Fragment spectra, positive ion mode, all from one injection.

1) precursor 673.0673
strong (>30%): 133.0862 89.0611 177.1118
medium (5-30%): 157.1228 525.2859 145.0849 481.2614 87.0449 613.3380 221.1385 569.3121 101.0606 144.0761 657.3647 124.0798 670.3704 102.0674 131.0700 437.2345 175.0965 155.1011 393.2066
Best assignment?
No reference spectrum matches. No confident formula. Low-mass fragments fit 144.0761 C5H10N3O2+, 101.0606 C5H9O2+, 87.0449 C4H7O2+. Observed at 5.9 min.

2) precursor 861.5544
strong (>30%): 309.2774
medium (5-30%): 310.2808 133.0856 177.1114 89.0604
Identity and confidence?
Tentative composition C45H82O13P+. A better scan would help confirm this. Observed at 8.3 min.

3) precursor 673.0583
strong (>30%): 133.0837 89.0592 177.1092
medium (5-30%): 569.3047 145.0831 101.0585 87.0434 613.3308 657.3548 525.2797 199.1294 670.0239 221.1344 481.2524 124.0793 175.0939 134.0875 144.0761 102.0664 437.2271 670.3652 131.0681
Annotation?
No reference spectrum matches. No confident formula. Low-mass fragments fit 144.0761 C5H10N3O2+, 89.0592 C4H9O2+, 87.0434 C4H7O2+. Observed at 5.4 min.

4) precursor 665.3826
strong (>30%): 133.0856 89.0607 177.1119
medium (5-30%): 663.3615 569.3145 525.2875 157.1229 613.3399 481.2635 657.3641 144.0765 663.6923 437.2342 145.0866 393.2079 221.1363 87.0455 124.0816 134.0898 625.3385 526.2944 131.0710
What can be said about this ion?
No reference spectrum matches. No confident formula. Low-mass fragments fit 144.0765 C5H10N3O2+, 131.0710 C6H11O3+, 89.0607 C4H9O2+. Observed at 5.8 min.

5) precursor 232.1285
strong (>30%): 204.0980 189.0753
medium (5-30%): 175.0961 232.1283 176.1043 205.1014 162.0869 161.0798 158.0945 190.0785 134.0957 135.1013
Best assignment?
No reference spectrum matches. No confident formula. Losses from the precursor: C2H4 to 204.0980. Low-mass fragments fit 135.1013 C6H15O3+. Observed at 5.2 min.

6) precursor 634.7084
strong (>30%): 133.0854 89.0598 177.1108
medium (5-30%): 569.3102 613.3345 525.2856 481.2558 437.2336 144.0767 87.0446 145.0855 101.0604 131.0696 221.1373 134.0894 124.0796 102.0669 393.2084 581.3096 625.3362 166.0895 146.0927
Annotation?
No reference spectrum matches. No confident formula. Low-mass fragments fit 144.0767 C5H10N3O2+, 101.0604 C5H9O2+, 89.0598 C4H9O2+, 87.0446 C4H7O2+. Observed at 5.3 min.

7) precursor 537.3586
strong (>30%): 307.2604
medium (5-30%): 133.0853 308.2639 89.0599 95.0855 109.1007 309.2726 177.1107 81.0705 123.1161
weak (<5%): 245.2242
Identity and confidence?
Tentative composition C32H50NaO5+. A better scan would help confirm this. Observed at 8.4 min.
Peak assignments: 307.2604 C18H36NaO2+; 123.1161 C9H15+; 109.1007 C8H13+; 95.0855 C7H11+; 81.0705 C6H9+

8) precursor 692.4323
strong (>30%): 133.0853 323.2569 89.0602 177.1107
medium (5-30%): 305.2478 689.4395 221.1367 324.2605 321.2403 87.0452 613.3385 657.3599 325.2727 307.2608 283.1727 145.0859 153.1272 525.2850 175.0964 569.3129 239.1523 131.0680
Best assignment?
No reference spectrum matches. No confident formula. Low-mass fragments fit 89.0602 C4H9O2+, 87.0452 C4H7O2+. Observed at 6.5 min.

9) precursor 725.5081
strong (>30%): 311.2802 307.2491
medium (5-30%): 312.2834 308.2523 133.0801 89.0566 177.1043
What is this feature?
The ion is C41H74O8P+. A better scan would help confirm this. Observed at 9.4 min.

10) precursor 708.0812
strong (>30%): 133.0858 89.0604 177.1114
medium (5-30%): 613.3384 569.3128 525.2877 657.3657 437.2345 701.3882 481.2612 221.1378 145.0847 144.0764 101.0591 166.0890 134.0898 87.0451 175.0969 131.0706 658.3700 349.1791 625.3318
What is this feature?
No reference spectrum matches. No confident formula. Low-mass fragments fit 144.0764 C5H10N3O2+, 89.0604 C4H9O2+, 87.0451 C4H7O2+. Observed at 5.8 min.

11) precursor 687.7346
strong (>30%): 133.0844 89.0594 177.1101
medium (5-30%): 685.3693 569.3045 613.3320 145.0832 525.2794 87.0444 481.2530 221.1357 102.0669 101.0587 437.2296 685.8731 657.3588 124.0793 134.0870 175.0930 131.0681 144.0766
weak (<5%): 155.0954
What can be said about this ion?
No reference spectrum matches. No confident formula. Low-mass fragments fit 144.0766 C5H10N3O2+, 89.0594 C4H9O2+, 87.0444 C4H7O2+. Observed at 6.0 min.

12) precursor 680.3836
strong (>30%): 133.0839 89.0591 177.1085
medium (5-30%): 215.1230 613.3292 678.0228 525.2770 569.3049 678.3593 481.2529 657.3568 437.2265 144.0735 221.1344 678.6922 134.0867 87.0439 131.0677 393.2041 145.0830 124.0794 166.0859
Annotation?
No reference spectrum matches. No confident formula. Low-mass fragments fit 89.0591 C4H9O2+, 87.0439 C4H7O2+. Observed at 5.2 min.

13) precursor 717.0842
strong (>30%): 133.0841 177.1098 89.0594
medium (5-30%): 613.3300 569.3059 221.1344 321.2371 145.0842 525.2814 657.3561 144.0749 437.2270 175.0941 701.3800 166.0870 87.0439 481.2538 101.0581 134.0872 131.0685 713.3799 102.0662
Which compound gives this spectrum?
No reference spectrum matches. No confident formula. Low-mass fragments fit 89.0594 C4H9O2+, 87.0439 C4H7O2+. Observed at 6.0 min.

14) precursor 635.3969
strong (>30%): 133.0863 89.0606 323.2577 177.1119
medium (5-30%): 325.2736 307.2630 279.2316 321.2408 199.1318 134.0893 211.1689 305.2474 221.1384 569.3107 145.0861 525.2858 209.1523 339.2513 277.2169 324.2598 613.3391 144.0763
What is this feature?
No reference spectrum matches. No confident formula. Low-mass fragments fit 144.0763 C5H10N3O2+, 89.0606 C4H9O2+. Observed at 6.5 min.

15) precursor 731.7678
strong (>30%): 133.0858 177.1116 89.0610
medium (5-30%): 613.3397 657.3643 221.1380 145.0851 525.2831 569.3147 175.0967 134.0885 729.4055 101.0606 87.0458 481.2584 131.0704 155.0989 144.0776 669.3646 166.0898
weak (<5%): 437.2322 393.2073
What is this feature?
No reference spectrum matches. No confident formula. Low-mass fragments fit 101.0606 C5H9O2+, 89.0610 C4H9O2+. Observed at 5.8 min.

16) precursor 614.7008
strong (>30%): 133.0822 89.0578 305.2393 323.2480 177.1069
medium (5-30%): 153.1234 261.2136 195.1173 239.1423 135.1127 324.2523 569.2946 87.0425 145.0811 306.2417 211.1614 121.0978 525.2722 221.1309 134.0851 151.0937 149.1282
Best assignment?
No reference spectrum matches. No confident formula. Low-mass fragments fit 149.1282 C6H17N2O2+, 135.1127 C5H15N2O2+. Observed at 6.2 min.

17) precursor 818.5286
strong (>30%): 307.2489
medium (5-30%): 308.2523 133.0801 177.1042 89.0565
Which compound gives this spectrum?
C44H78NNaO9P+; most likely C44H78NO9P as [M+Na]+. No structure assigned. A better scan would help confirm this. Observed at 9.4 min.
Peak assignments: 307.2489 C16H35O5+

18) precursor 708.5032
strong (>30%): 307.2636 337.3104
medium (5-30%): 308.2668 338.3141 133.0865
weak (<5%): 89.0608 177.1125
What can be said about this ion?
Tentatively the lipid HexCer 32:2;O3 (C38H71NO9, [M+Na]+). This ion alone may not settle the call. Observed at 9.5 min.

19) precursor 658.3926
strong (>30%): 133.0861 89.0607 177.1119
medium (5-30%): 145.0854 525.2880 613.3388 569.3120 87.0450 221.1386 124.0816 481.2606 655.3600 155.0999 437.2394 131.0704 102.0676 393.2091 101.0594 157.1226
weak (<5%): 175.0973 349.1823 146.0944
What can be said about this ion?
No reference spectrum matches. No confident formula. Low-mass fragments fit 89.0607 C4H9O2+, 87.0450 C4H7O2+. Observed at 5.9 min.

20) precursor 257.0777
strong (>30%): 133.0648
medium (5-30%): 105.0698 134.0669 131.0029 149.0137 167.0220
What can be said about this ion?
Tentatively 1'-Acetoxychavicol acetate, C=CC(OC(C)=O)c1ccc(OC(C)=O)cc1 (C13H14O4, [M+Na]+). Observed at 5.6 min.
Peak assignments: 133.0648 C9H9O+; 105.0698 C8H9+
Candidates for C13H14O4 [M+Na]+, with the chance of each: 62% 1'-Acetoxychavicol acetate, C=CC(OC(C)=O)c1ccc(OC(C)=O)cc1; 5% 4-hydroxy cinnamyl alcohol diacetate, CC(=O)OCC=Cc1ccc(OC(C)=O)cc1; 33% not listed

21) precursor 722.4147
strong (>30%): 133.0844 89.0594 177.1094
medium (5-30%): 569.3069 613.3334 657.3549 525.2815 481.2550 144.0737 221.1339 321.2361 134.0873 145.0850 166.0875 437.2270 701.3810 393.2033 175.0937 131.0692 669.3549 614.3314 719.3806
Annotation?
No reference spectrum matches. No confident formula. Low-mass fragments fit 89.0594 C4H9O2+. Observed at 6.0 min.

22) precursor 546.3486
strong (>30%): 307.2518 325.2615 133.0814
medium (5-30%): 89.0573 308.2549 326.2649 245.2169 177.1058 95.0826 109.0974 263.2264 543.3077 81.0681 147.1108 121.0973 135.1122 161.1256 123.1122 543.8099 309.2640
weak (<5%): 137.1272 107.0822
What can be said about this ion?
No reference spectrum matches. No confident formula. Low-mass fragments fit 135.1122 C5H15N2O2+, 121.0973 C4H13N2O2+. Observed at 7.8 min.

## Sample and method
Source given for the study: food metagenome
MS platform: maXis
Method: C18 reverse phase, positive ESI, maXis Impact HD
Extract: ethanol-water
Dataset: GFOP - Food - Plate1-26;28
